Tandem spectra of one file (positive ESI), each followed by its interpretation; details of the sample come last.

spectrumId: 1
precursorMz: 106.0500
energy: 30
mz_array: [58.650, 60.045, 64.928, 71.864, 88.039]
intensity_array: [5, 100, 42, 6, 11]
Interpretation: Mass differences fit H2O to 88.039, CH2O2 to 60.045. Tentatively SERINE, NC(CO)C(=O)O (C3H7NO3, [M+H]+). Likely class: Carboxylic acids and derivatives. (p = 0.62). RT = 828 s.
Structure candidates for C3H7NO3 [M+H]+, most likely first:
- SERINE, NC(CO)C(=O)O, p=62%
- not listed, p=38%

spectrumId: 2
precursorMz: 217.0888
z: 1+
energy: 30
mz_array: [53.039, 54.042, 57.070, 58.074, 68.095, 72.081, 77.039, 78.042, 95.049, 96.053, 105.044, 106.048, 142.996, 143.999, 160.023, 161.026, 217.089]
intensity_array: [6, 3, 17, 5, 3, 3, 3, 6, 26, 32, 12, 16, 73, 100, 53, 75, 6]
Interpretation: Likely magnesium adduct ion: MgC4H16N3O4Na+. (p = 0.55). RT = 831 s

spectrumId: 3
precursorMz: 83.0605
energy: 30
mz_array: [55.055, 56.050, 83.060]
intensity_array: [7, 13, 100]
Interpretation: Mass differences fit HCN to 56.050. C4H7N2+; most likely C4H6N2 as [M+H]+. No structure assigned. (p = 0.93). RT = 831 s.
Structure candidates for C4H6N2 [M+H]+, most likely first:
- Fomepizole, Cc1cn[nH]c1, p=10%
- 4-methylimidazole, Cc1cnc[nH]1, p=5%
- N-methylpyrazole, Cn1cccn1, p=4%
- 5-methyl-1H-pyrazole, Cc1ccn[nH]1, p=3%
- 1-Methylimidazole, Cn1ccnc1, p=3%
- not listed, p=75%

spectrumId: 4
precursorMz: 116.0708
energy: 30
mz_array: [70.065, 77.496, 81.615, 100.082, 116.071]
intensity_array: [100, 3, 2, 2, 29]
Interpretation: Mass differences fit CH2O2 to 70.065. C5H10NO2+; most likely C5H9NO2 as [M+H]+. No structure assigned. Likely class: Carboxylic acids and derivatives. This scan alone may not settle the call. (p = 0.73). RT = 827 s.
Structure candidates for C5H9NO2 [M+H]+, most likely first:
- Proline, O=C(O)C1CCCN1, p=32%
- not listed, p=68%

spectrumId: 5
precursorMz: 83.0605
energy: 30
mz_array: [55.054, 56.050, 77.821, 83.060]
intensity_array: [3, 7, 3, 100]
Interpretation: Mass differences fit HCN to 56.050. C4H7N2+; most likely C4H6N2 as [M+H]+. No structure assigned. (p = 0.93). RT = 820 s.
Structure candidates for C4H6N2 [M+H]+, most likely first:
- Fomepizole, Cc1cn[nH]c1, p=21%
- 4-methylimidazole, Cc1cnc[nH]1, p=5%
- N-methylpyrazole, Cn1cccn1, p=4%
- 5-methyl-1H-pyrazole, Cc1ccn[nH]1, p=3%
- 1-Methylimidazole, Cn1ccnc1, p=3%
- not listed, p=64%

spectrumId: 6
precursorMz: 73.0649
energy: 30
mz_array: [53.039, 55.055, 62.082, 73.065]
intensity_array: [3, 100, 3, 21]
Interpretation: Mass differences fit H2O to 55.055. The ion is C4H9O+. (p = 0.99). RT = 825 s.
Structure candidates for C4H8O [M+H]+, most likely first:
- 2-methylpropanal, CC(C)C=O, p=14%
- Butanone, CCC(C)=O, p=8%
- Butanal, CCCC=O, p=3%
- not listed, p=75%

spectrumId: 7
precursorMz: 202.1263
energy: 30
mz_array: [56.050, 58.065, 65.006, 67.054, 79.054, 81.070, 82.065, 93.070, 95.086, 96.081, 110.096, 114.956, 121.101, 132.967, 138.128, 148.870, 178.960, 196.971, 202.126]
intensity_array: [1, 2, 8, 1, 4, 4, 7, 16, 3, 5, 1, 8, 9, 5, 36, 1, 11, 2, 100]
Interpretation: Assigned ions: 138.128 C9H16N+, 121.101 C9H13+, 93.070 C7H9+. [M+H]+ of C10H19NOS, probably 9-methanesulfinylnonanenitrile, C[S+]([O-])CCCCCCCCC#N. Likely class: Sulfoxides. (p = 0.78). RT = 826 s.
Structure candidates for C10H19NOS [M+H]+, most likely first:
- 9-methanesulfinylnonanenitrile, C[S+]([O-])CCCCCCCCC#N, p=78%
- not listed, p=22%

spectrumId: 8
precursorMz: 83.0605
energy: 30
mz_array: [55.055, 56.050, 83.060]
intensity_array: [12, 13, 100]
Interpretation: Mass differences fit HCN to 56.050. C4H7N2+; most likely C4H6N2 as [M+H]+. No structure assigned. (p = 0.93). RT = 827 s.
Structure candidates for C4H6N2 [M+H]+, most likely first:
- Fomepizole, Cc1cn[nH]c1, p=10%
- 4-methylimidazole, Cc1cnc[nH]1, p=5%
- N-methylpyrazole, Cn1cccn1, p=4%
- 5-methyl-1H-pyrazole, Cc1ccn[nH]1, p=3%
- 1-Methylimidazole, Cn1ccnc1, p=3%
- not listed, p=75%

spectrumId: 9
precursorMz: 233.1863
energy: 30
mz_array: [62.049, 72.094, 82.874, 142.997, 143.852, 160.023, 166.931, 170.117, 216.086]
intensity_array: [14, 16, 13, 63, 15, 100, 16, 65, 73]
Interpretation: Ion formula probably C11H25N2O3+. Much of the strong signal is not assigned to this ion. The spectrum may be mixed. RT = 826 s

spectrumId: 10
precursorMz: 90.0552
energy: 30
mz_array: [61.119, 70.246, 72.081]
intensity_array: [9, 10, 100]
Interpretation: The ion is C3H8NO2+. This scan alone may not settle the call. Much of the strong signal is not assigned to this ion. RT = 827 s

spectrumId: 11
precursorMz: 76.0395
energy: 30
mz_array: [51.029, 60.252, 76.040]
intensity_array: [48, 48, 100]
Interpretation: Ion formula probably C2H6NO2+. This scan alone may not settle the call. RT = 822 s

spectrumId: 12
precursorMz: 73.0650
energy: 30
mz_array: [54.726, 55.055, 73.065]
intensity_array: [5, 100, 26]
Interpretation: Mass differences fit H2O to 55.055. The ion is C4H9O+. This scan alone may not settle the call. (p = 0.98). RT = 818 s.
Structure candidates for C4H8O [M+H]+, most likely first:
- 2-methylpropanal, CC(C)C=O, p=14%
- Butanone, CCC(C)=O, p=8%
- Butanal, CCCC=O, p=3%
- not listed, p=75%

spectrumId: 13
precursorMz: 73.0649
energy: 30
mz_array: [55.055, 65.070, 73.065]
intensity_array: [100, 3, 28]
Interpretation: Mass differences fit H2O to 55.055. C4H9O+; most likely C4H8O as [M+H]+. No structure assigned. This scan alone may not settle the call. (p = 0.82). RT = 828 s.
Structure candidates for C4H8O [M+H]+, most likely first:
- Butanal, CCCC=O, p=16%
- 2-methylpropanal, CC(C)C=O, p=8%
- Butanone, CCC(C)=O, p=6%
- Cyclobutanol, OC1CCC1, p=5%
- Tetrahydrofuran, C1CCOC1, p=3%
- not listed, p=62%

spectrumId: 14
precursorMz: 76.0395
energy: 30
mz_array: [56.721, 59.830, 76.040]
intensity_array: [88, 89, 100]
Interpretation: The ion is C2H6NO2+. This scan alone may not settle the call. RT = 825 s

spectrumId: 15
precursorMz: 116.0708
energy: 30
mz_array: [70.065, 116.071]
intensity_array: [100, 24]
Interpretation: Mass differences fit CH2O2 to 70.065. C5H10NO2+; most likely C5H9NO2 as [M+H]+. No structure assigned. Likely class: Carboxylic acids and derivatives. This scan alone may not settle the call. (p = 0.73). RT = 821 s.
Structure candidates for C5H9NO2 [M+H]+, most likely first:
- Proline, O=C(O)C1CCCN1, p=32%
- not listed, p=68%

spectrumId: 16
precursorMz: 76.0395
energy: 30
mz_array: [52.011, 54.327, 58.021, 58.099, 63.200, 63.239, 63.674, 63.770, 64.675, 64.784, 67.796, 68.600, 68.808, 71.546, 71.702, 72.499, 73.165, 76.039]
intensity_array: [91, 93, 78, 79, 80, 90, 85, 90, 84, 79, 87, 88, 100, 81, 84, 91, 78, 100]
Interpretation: The ion is C2H6NO2+. This scan alone may not settle the call. Much of the strong signal is not assigned to this ion. RT = 829 s

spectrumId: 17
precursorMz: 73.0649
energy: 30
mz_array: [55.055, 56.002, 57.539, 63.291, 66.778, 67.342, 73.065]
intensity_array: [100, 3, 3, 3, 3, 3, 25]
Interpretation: Mass differences fit H2O to 55.055. The ion is C4H9O+. (p = 1.00). RT = 822 s.
Structure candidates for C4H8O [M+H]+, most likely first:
- 2-methylpropanal, CC(C)C=O, p=14%
- Butanone, CCC(C)=O, p=8%
- Butanal, CCCC=O, p=4%
- not listed, p=74%

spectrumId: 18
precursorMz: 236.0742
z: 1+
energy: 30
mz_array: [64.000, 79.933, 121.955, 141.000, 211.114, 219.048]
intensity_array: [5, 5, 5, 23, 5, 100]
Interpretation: Mass differences fit NH3 to 219.048. [M+NH4]+ of C12H10O2S, probably Diphenylsulfone, O=S(=O)(c1ccccc1)c1ccccc1. Likely class: Benzene and substituted derivatives. This scan alone may not settle the call. (p = 0.89). RT = 819 s.
Structure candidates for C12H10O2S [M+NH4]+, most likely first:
- Diphenylsulfone, O=S(=O)(c1ccccc1)c1ccccc1, p=89%
- not listed, p=11%

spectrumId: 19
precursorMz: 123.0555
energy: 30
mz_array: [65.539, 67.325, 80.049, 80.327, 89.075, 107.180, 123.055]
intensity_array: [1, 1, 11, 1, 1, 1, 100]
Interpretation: Mass differences fit HNCO to 80.049. Tentatively Nicotinamide, NC(=O)c1cccnc1 (C6H6N2O, [M+H]+). This scan alone may not settle the call. (p = 0.56). RT = 820 s.
Structure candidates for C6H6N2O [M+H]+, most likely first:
- Nicotinamide, NC(=O)c1cccnc1, p=56%
- Isonicotinamide, NC(=O)c1ccncc1, p=11%
- not listed, p=33%

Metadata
Sample origin: Arabidopsis thaliana
Mass spectrometer: Thermo Q Exactive HF hybrid Orbitrap
Method: HILIC amide, positive mode
Material: plant tissue
Project: Arabidopsis Nit1 knockout metabolomics
